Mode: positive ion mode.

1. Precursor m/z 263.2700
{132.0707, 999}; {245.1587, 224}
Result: Tentative composition C14H35N2O2+. This scan alone may not settle the call. Much of the strong signal is not assigned to this ion. Eluted at 13.4 min.

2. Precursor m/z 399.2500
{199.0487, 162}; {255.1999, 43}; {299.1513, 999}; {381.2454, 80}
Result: The ion is C18H40O7P+. This scan alone may not settle the call. Much of the strong signal is not assigned to this ion. Eluted at 13.5 min.

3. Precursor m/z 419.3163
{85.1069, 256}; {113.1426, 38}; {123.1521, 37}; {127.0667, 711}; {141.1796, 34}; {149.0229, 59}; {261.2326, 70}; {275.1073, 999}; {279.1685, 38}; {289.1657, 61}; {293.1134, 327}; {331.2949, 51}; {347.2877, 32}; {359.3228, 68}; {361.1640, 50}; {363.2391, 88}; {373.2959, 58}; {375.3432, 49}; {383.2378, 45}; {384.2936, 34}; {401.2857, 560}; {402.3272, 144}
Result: The ion is C26H43O4+. This scan alone may not settle the call. Much of the strong signal is not assigned to this ion. Eluted at 13.2 min.

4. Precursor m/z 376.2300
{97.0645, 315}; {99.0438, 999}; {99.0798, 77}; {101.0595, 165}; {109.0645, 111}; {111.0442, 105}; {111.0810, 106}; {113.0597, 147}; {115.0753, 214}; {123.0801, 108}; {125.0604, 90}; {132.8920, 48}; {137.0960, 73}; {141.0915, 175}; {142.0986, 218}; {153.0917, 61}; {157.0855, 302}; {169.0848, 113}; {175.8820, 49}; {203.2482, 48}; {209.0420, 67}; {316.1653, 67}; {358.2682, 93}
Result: Ranked ion formulas (unconfirmed): C16H35NNaO7+, score 0.71. If right, neutral C16H35NO7, [M+Na]+. If C16H35NNaO7+: peaks explained: 157.0855 C8H13O3+, 153.0917 C9H13O2+, 141.0915 C8H13O2+, 137.0960 C9H13O+, 125.0604 C7H9O2+, 123.0801 C8H11O+, 115.0753 C6H11O2+, 113.0597 C6H9O2+, 111.0810 C7H11O+, 111.0442 C6H7O2+, 109.0645 C7H9O+, 101.0595 C5H9O2+, 99.0798 C6H11O+, 99.0438 C5H7O2+, 97.0645 C6H9O+. Eluted at 13.3 min.

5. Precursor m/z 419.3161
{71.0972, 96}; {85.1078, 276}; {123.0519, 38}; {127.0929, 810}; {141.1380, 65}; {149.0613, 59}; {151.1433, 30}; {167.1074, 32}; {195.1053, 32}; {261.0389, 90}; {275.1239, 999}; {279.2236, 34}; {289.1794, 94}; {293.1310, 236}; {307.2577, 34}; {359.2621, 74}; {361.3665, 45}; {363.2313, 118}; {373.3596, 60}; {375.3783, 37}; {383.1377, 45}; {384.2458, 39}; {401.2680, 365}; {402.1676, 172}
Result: The ion is C26H43O4+. This scan alone may not settle the call. Much of the strong signal is not assigned to this ion. Eluted at 13.4 min.

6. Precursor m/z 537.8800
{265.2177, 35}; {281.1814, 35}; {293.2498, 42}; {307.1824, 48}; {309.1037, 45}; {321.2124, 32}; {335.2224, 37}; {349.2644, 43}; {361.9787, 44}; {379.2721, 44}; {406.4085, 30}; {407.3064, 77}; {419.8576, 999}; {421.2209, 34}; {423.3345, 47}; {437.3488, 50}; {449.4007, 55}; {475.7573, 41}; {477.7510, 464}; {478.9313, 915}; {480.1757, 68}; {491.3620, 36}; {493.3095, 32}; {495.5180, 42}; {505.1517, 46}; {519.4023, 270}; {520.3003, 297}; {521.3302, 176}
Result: Tentative composition C21H10BrKNO5S2+. This scan alone may not settle the call. Eluted at 13.2 min.

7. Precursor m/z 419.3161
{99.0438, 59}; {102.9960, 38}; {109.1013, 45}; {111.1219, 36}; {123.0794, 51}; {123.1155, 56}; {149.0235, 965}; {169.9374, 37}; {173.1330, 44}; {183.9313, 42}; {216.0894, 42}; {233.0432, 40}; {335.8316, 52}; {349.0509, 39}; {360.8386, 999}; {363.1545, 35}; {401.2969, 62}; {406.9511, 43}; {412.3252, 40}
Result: The ion is C26H43O4+. This scan alone may not settle the call. Eluted at 13.4 min.

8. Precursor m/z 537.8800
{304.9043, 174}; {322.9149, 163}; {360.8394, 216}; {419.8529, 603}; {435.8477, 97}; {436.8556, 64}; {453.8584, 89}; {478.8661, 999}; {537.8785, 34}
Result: Reads as inorganic or metal-containing ion. Confidence 0.80. Eluted at 13.4 min.

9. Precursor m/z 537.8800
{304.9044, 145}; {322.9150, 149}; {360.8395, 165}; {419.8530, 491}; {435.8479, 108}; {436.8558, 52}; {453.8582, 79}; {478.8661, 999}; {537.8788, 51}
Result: Reads as inorganic or metal-containing ion. Confidence 0.80. Eluted at 13.2 min.

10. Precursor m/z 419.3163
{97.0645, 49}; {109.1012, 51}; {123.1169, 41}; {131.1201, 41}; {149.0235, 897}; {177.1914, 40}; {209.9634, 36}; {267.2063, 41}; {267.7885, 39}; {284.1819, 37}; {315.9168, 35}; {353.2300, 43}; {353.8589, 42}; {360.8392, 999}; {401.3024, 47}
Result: Likely formula C26H42O4 ([M+H]+, ion C26H43O4+). Eluted at 13.2 min.

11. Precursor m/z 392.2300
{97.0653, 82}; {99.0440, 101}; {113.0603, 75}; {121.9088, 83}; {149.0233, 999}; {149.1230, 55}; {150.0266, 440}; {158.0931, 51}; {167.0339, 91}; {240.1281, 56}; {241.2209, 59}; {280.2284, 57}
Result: Fragments with one fitting formula: 113.0603 C6H9O2+, 99.0440 C5H7O2+, 97.0653 C6H9O+. Eluted at 13.3 min.

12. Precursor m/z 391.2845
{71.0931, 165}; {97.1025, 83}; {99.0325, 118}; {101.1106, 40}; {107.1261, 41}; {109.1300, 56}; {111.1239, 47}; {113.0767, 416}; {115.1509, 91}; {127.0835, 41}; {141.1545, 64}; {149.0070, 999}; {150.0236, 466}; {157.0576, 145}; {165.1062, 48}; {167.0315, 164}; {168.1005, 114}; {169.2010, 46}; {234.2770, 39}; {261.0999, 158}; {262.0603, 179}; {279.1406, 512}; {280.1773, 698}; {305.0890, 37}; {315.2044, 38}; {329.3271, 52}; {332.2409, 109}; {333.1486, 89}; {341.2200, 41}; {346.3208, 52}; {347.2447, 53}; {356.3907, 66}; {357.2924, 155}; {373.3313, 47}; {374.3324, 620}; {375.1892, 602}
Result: Tentative composition C24H39O4+. This scan alone may not settle the call. Much of the strong signal is not assigned to this ion. Eluted at 13.5 min.

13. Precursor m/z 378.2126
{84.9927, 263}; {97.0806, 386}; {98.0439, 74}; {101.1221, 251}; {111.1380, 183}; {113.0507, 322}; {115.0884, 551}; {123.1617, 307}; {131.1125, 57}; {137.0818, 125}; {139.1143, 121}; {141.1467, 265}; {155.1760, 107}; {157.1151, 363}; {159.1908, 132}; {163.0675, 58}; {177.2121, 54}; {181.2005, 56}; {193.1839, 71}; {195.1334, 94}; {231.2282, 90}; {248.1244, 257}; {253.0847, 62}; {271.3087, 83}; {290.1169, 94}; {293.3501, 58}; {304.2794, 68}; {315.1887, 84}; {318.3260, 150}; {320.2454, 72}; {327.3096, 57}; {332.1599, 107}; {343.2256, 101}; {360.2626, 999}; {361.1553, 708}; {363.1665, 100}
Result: Tentative composition C17H32NO8+. This scan alone may not settle the call. Eluted at 13.6 min.

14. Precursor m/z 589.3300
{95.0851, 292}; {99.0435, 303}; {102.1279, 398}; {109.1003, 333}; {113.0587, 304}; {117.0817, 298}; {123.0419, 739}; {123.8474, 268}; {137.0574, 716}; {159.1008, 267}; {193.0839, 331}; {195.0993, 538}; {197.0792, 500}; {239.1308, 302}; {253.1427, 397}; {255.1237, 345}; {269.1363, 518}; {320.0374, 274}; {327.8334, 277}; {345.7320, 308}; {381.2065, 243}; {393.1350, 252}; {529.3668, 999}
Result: Fragments with one fitting formula: 102.1279 C6H16N+, 95.0851 C7H11+. Eluted at 13.5 min.

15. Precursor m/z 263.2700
{104.9922, 100}; {132.1384, 999} C7H18NO+; {245.1169, 31}; {245.1537, 56}
Result: Tentative composition C14H35N2O2+. Confidence 0.74. Eluted at 13.4 min.

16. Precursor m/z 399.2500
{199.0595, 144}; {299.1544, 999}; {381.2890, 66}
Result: The ion is C18H40O7P+. This scan alone may not settle the call. Much of the strong signal is not assigned to this ion. Eluted at 13.3 min.

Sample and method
MS platform: LTQ Velos ETD
Study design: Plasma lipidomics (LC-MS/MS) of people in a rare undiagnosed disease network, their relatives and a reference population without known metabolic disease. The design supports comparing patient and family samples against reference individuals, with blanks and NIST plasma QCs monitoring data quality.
Run type: pooled QC
Method: LC-MS/MS lipidomics positive mode
Dataset: Undiagnosed Disease Network Study Results, Plasma lipidomics and metabolomics
Keywords: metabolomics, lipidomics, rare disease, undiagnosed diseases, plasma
